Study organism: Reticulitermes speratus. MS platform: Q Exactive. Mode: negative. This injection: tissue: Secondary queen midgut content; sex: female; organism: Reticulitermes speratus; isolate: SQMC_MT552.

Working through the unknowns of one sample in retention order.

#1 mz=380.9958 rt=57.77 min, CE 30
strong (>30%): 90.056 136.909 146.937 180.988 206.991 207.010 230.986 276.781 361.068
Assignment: Likely inorganic or metal-containing ion. Confidence 0.65.

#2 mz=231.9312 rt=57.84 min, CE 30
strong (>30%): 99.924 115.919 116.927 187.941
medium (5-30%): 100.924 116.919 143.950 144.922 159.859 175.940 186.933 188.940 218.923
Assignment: Likely inorganic or metal-containing ion. Confidence 0.80.

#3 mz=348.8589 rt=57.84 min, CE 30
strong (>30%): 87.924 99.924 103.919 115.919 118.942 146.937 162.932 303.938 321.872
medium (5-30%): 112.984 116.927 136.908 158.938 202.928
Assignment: Likely inorganic or metal-containing ion. Confidence 0.80.

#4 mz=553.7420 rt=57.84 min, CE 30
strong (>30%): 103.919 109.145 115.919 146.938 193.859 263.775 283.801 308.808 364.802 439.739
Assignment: Likely inorganic or metal-containing ion. Confidence 0.65.

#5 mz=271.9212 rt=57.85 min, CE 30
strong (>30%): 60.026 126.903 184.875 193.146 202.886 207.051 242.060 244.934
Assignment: Likely inorganic or metal-containing ion. This scan alone may not settle the call. Confidence 0.78.

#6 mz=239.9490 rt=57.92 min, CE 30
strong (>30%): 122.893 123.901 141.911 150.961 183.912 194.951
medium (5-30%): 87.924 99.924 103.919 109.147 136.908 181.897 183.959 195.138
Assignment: Likely inorganic or metal-containing ion. Confidence 0.80.

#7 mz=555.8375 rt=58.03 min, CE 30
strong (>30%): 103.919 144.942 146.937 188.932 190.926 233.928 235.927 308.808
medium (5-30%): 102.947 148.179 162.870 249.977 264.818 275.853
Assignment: Likely inorganic or metal-containing ion. Confidence 0.80.

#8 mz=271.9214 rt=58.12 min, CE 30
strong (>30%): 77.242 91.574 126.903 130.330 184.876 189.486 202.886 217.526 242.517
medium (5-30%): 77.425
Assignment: Likely inorganic or metal-containing ion. Confidence 0.80.
